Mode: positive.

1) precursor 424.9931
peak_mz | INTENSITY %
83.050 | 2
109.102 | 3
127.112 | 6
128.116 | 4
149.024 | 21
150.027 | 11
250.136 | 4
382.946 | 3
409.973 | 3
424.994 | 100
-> By mass alone: 127.112 C8H15O+, 83.050 C5H7O+. Formula: undetermined. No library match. RT = 11.1 min

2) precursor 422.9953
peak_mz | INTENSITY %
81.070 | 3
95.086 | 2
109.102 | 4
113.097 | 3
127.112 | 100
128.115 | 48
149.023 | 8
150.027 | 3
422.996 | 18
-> By mass alone: 149.023 C8H5O3+, 127.112 C8H15O+. Formula: undetermined. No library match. RT = 11.1 min

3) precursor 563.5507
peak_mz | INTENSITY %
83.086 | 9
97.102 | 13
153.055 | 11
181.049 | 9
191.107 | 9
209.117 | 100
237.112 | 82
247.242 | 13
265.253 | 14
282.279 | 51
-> Ion formula C36H71N2O2+; adduct and structure open. A better scan would help confirm this. Some main peaks are unassigned, so the spectrum may be mixed. RT = 11.2 min

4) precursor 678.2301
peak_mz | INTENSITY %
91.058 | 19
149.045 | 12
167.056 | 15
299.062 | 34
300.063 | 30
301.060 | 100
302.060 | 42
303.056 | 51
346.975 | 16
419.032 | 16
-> By mass alone: 149.045 C5H9O5+. Formula: undetermined. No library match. RT = 11.4 min

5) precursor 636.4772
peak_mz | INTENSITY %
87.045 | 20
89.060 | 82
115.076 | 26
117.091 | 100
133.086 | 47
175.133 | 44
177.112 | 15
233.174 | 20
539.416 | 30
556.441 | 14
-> By mass alone: 133.086 C6H13O3+, 117.091 C6H13O2+, 115.076 C6H11O2+, 89.060 C4H9O2+, 87.045 C4H7O2+. Often a marker: 133.086 (polyethylene glycol unit), 89.060 (polyethylene glycol unit); isomers are possible. Formula: undetermined. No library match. RT = 11.5 min

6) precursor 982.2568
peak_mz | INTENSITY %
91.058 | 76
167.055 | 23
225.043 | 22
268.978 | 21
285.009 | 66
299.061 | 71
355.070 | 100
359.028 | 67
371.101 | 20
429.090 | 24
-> Likely siloxane background ion. RT = 12.0 min

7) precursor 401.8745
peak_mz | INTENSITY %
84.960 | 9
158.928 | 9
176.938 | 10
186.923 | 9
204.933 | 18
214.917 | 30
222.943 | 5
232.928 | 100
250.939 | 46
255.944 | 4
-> Likely inorganic or metal-containing ion. RT = 13.1 min

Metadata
Source given for the study: environmental samples
Acquired on: Q Exactive
Setting: nearshore
Material: seawater dissolved organic matter
Method: C18 reverse phase, Q Exactive
Extract: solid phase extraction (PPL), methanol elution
Depth (m): 10
Dataset: DOM samples from Aruba 2019
Tags: dissolved organic matter
MassIVE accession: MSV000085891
